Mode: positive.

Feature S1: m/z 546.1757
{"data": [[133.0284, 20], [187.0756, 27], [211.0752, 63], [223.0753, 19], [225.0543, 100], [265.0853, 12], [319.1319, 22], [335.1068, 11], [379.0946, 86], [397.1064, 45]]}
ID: Candidate ion formulas, none certain: C30H28NO9+ (90% of fragment height). Assuming C30H28NO9+: assigned ions: 397.1064 C25H17O5+, 379.0946 C25H15O4+, 335.1068 C24H15O2+, 319.1319 C21H19O3+, 265.0853 C17H13O3+, 225.0543 C14H9O3+, 223.0753 C15H11O2+, 211.0752 C14H11O2+, 187.0756 C12H11O2+, 133.0284 C8H5O2+. Observed at 632 s.

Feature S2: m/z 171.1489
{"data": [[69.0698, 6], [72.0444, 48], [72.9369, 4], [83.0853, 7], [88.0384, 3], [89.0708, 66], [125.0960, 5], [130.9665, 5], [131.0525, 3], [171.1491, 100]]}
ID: Likely formula C9H18N2O ([M+H]+, ion C9H19N2O+). Observed at 670 s.
Fragment ions: m/z 171.1491 precursor; m/z 125.0960 C8H13O+ (CH6N2 lost); m/z 89.0708 C3H9N2O+ (C6H10 lost); m/z 83.0853 C6H11+ (C3H8N2O lost); m/z 72.0444 C3H6NO+ (C6H13N lost); m/z 69.0698 C5H9+
Candidates for C9H18N2O [M+H]+, with the chance of each: 18% 3-Cyclohexyl-1,1-dimethylurea, CN(C)C(=O)NC1CCCCC1; 82% none of these

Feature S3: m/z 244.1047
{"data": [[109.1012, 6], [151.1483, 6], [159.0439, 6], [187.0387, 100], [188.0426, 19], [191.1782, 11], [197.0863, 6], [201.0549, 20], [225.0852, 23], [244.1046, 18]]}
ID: Best ion formula, uncertain: C15H15O3+. The selected precursor is its M+1 isotope peak. Observed at 639 s.

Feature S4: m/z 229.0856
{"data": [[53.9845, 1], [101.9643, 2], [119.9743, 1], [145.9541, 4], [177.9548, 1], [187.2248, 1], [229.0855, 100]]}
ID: The ion is C14H13O3+. This scan alone may not settle the call. Observed at 687 s.

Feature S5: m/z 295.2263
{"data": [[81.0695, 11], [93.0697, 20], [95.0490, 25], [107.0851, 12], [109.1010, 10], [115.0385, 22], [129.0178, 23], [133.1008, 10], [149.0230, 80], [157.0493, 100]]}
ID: Best ion formula, uncertain: C18H31O3+. Observed at 680 s.

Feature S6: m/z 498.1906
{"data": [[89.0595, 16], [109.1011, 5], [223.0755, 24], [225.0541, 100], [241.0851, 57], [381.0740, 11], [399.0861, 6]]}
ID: Best ion formula, uncertain: C30H28NO6+. Another ion of the same compound would help confirm this. Observed at 677 s.
Fragment ions: m/z 399.0861 C24H15O6+ (C6H13N lost); m/z 381.0740 C24H13O5+; m/z 241.0851 C15H13O3+; m/z 225.0541 C14H9O3+; m/z 223.0755 C15H11O2+; m/z 109.1011 C8H13+

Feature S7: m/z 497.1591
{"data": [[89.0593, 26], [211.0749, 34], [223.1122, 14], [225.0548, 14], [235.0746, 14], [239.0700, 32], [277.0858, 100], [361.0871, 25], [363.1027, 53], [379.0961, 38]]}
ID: Best ion formula, uncertain: C30H25O7+. Observed at 639 s.
Fragment ions: m/z 379.0961 C25H15O4+; m/z 277.0858 C18H13O3+; m/z 239.0700 C15H11O3+; m/z 235.0746 C16H11O2+; m/z 225.0548 C14H9O3+; m/z 223.1122 C16H15O+; m/z 211.0749 C14H11O2+

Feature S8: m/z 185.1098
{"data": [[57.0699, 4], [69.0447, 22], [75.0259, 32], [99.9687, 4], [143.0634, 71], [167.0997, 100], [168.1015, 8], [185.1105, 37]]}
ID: Precursor loses H2O to 167.0997, C3H6 to 143.0634. Fragments with one fitting formula: 69.0447 C3H5N2+. Observed at 788 s.

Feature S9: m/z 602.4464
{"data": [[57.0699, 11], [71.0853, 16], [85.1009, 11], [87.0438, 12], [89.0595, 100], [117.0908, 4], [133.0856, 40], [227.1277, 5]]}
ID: Tentatively CCCCCCCCCOCCOCCOCCOCCOCCOCCOCCOCCOCCOCCO (C29H60O11, [M+NH4]+). Observed at 632 s.
Fragment ions: m/z 227.1277 C12H19O4+; m/z 133.0856 C6H13O3+; m/z 117.0908 C6H13O2+; m/z 89.0595 C4H9O2+; m/z 87.0438 C4H7O2+; m/z 85.1009 C6H13+; m/z 71.0853 C5H11+; m/z 57.0699 C4H9+
Candidates for C29H60O11 [M+NH4]+, with the chance of each: 59% CCCCCCCCCOCCOCCOCCOCCOCCOCCOCCOCCOCCOCCO; 41% none of these

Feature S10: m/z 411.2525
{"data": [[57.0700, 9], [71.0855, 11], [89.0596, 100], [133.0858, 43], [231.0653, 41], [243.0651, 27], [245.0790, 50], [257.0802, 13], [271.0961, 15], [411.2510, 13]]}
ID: Best ion formula, uncertain: C26H35O4+. Observed at 669 s.
Fragment ions: m/z 411.2510 precursor; m/z 271.0961 C16H15O4+; m/z 257.0802 C15H13O4+; m/z 243.0651 C14H11O4+; m/z 231.0653 C13H11O4+; m/z 71.0855 C5H11+; m/z 57.0700 C4H9+

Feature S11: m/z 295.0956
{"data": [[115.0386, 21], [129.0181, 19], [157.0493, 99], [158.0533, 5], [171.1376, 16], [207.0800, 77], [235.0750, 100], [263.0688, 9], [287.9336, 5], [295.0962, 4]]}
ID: Likely formula C18H14O4 ([M+H]+, ion C18H15O4+). Observed at 649 s.
Fragment ions: m/z 295.0962 precursor; m/z 235.0750 C16H11O2+ (C2H4O2 lost); m/z 207.0800 C15H11O+ (C3H4O3 lost); m/z 157.0493 C7H9O4+; m/z 129.0181 C5H5O4+; m/z 115.0386 C5H7O3+
Candidates for C18H14O4 [M+H]+, with the chance of each: 17% methyl 2-(1,3-dioxo-2-phenylinden-2-yl)acetate, COC(=O)CC1(c2ccccc2)C(=O)c2ccccc2C1=O; 83% none of these

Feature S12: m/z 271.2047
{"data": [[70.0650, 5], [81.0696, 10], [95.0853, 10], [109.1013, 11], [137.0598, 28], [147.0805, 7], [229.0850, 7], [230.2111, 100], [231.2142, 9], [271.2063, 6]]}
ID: The ion is C19H27O+. This scan alone may not settle the call. Much of the strong signal is not assigned to this ion. Observed at 670 s.

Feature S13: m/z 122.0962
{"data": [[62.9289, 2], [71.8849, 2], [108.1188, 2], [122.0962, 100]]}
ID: The ion is C8H12N+. Observed at 772 s.

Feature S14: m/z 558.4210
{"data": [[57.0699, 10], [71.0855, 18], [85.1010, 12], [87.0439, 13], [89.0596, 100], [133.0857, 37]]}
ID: Tentatively CCCCCCCCCOCCOCCOCCOCCOCCOCCOCCOCCOCCO (C27H56O10, [M+NH4]+). Class: Organooxygen compounds. Observed at 633 s.
Fragment ions: m/z 133.0857 C6H13O3+; m/z 89.0596 C4H9O2+; m/z 87.0439 C4H7O2+; m/z 85.1010 C6H13+; m/z 71.0855 C5H11+; m/z 57.0699 C4H9+
Candidates for C27H56O10 [M+NH4]+, with the chance of each: 54% CCCCCCCCCOCCOCCOCCOCCOCCOCCOCCOCCOCCO; 46% none of these

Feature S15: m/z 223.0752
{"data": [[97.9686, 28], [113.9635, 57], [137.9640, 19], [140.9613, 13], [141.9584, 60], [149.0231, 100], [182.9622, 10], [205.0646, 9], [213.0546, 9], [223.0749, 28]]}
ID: Likely formula C15H10O2 ([M+H]+, ion C15H11O2+). Much of the strong signal is not assigned to this ion. Observed at 637 s.

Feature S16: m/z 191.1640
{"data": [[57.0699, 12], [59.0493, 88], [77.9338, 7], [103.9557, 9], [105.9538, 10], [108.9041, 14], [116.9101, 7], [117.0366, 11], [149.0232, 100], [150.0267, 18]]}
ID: Likely formula C10H22O3 ([M+H]+, ion C10H23O3+). Much of the strong signal is not assigned to this ion. Observed at 737 s.

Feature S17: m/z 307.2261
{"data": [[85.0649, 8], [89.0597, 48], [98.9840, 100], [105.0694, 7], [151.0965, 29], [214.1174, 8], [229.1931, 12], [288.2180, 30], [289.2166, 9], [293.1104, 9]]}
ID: Best ion formula, uncertain: C19H31O3+. Much of the strong signal is not assigned to this ion. Observed at 653 s.

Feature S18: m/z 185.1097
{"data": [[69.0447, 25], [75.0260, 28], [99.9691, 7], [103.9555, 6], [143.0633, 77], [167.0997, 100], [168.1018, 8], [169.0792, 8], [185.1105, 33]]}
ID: Precursor loses H2O to 167.0997, C3H6 to 143.0633. Fragments with one fitting formula: 69.0447 C3H5N2+. Observed at 702 s.

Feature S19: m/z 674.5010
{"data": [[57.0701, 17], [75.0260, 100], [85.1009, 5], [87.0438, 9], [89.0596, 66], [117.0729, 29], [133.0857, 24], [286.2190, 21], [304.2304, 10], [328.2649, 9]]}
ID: Fragments with one fitting formula: 133.0857 C6H13O3+, 89.0596 C4H9O2+, 87.0438 C4H7O2+, 85.1009 C6H13+, 57.0701 C4H9+. Often a marker: 133.0857 (polyethylene glycol unit), 89.0596 (polyethylene glycol unit); isomers are possible. Observed at 658 s.

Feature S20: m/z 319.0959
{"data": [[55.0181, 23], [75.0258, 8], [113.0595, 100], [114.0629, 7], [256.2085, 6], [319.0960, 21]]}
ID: Fragments with one fitting formula: 113.0595 C6H9O2+, 55.0181 C3H3O+. Candidate ion formulas, none certain: C20H15O4+ (59% of fragment height); C12H19N2O6S+ (68% of fragment height). The first would be C20H14O4 as [M+H]+. Observed at 633 s.

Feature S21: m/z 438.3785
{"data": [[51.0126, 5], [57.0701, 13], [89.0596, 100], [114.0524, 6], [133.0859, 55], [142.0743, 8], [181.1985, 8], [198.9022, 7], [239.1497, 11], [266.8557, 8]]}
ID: Likely formula C23H48O6 ([M+NH4]+, ion C23H52NO6+). Class: Organooxygen compounds. Observed at 700 s.
Fragment ions: m/z 57.0701 C4H9+
Candidates for C23H48O6 [M+NH4]+, with the chance of each: 13% 2-[2-[2-[2-(2-tridecoxyethoxy)ethoxy]ethoxy]ethoxy]ethanol, CCCCCCCCCCCCCOCCOCCOCCOCCOCCO; 8% CCCCCCCCCCCC(C)OCCOCCOCCOCCOCCO (in silico); 3% CCCCCCCC(CCCCC)OCCOCCOCCOCCOCCO; 76% none of these

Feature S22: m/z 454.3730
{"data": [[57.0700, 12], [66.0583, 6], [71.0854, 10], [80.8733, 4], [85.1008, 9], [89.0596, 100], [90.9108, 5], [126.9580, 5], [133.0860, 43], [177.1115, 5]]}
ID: Tentatively CCCCCCCCCCCOCCOCCOCCOCCOCCOCCO or a related isomer (C23H48O7, [M+NH4]+). Observed at 677 s.
Fragment ions: m/z 177.1115 C8H17O4+; m/z 133.0860 C6H13O3+; m/z 89.0596 C4H9O2+; m/z 85.1008 C6H13+; m/z 71.0854 C5H11+; m/z 57.0700 C4H9+
Candidates for C23H48O7 [M+NH4]+, with the chance of each: 65% CCCCCCCCCCCOCCOCCOCCOCCOCCOCCO; 35% none of these

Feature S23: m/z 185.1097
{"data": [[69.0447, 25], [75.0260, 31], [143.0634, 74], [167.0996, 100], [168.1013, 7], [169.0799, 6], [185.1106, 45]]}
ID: Precursor loses H2O to 167.0996, C3H6 to 143.0634. Fragments with one fitting formula: 69.0447 C3H5N2+. Observed at 745 s.

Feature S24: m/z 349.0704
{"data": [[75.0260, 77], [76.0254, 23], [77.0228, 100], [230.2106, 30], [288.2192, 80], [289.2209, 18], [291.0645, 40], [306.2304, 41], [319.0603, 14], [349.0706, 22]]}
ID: Best ion formula, uncertain: C20H13O6+. Another ion of the same compound would help confirm this. Much of the strong signal is not assigned to this ion. Observed at 641 s.

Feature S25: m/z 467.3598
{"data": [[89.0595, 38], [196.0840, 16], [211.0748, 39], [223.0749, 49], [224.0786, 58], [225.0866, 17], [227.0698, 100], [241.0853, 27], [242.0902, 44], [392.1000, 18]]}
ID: Fragments with one fitting formula: 89.0595 C4H9O2+. Often a marker: 89.0595 (polyethylene glycol unit); isomers are possible. Candidate ion formulas, none certain: C23H52N2O5P+ (88% of fragment height). Observed at 653 s.

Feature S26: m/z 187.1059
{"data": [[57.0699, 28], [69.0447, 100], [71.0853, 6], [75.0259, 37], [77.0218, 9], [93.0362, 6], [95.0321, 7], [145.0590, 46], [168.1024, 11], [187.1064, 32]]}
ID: Precursor loses C3H6 to 145.0590. Fragments with one fitting formula: 71.0853 C5H11+, 69.0447 C3H5N2+, 57.0699 C4H9+. Observed at 775 s.

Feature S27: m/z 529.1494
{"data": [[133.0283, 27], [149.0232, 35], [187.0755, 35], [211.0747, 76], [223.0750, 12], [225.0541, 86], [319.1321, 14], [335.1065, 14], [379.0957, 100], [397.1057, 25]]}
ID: Precursor loses C5H8O4 to 397.1057. Observed at 632 s.

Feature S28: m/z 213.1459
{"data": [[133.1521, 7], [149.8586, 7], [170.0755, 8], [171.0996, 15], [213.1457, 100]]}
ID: The ion is C10H22NaO3+. Another ion of the same compound would help confirm this. Observed at 750 s.

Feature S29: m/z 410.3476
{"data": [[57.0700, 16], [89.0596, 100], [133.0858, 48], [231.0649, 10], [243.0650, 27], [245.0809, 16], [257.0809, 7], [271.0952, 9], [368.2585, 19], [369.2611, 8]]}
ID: Tentatively 2-[2-[2-[2-(2-undecoxyethoxy)ethoxy]ethoxy]ethoxy]ethanol, CCCCCCCCCCCOCCOCCOCCOCCOCCO or a related isomer (C21H44O6, [M+NH4]+). Class: Organooxygen compounds. Observed at 669 s.
Fragment ions: m/z 57.0700 C4H9+
Candidates for C21H44O6 [M+NH4]+, with the chance of each: 40% 2-[2-[2-[2-(2-undecoxyethoxy)ethoxy]ethoxy]ethoxy]ethanol, CCCCCCCCCCCOCCOCCOCCOCCOCCO; 60% none of these

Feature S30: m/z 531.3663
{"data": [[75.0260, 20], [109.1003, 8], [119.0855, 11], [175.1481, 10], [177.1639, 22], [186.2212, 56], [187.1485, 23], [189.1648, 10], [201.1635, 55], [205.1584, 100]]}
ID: Best ion formula, uncertain: C32H51O6+. Observed at 690 s.
Fragment ions: m/z 205.1584 C14H21O+; m/z 201.1635 C15H21+; m/z 187.1485 C14H19+; m/z 177.1639 C13H21+; m/z 175.1481 C13H19+; m/z 119.0855 C9H11+; m/z 109.1003 C8H13+
Candidates for C32H50O6 [M+H]+, with the chance of each: 34% 2 alpha-acetyl tomentic acid, CC(=O)OC1CC2(C)C(CCC3(C)C2CC=C2C4C(C(=O)O)(CCC(C)C4(C)O)CCC23C)C(C)(C)C1O; 3% 3 beta-acetyl tormentic acid, CC(=O)OC1C(O)CC2(C)C(CCC3(C)C2CC=C2C4C(C(=O)O)(CCC(C)C4(C)O)CCC23C)C1(C)C; 63% none of these

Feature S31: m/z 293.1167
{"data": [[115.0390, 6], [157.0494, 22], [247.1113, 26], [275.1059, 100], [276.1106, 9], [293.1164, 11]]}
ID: Likely formula C19H16O3 ([M+H]+, ion C19H17O3+). Observed at 652 s.
Fragment ions: m/z 293.1164 precursor; m/z 275.1059 C19H15O2+ (H2O lost); m/z 247.1113 C18H15O+ (CH2O2 lost); m/z 115.0390 C5H7O3+

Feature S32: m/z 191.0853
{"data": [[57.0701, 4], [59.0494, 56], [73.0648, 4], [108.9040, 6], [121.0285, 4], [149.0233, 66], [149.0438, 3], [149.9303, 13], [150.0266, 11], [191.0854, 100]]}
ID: Fragments with one fitting formula: 73.0648 C4H9O+, 59.0494 C3H7O+, 57.0701 C4H9+. Observed at 664 s.

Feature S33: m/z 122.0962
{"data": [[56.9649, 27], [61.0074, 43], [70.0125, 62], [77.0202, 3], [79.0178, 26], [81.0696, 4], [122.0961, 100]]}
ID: Best ion formula, uncertain: C8H12N+. The call may need more than this one scan. Observed at 633 s.

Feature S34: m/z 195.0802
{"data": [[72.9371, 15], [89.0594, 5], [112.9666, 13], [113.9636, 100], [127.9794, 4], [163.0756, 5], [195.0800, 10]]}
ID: Best ion formula, uncertain: C14H11O+. Possibly formed in the source. Much of the strong signal is not assigned to this ion. Observed at 640 s.

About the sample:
The study covers: Aspergillaceae sp., Meruliaceae sp.
Acquired on: Q Exactive Plus
Material: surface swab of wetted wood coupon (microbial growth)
Method: reverse phase LC-MS/MS, Q Exactive Plus
Extract: ethanol swab extract
Title: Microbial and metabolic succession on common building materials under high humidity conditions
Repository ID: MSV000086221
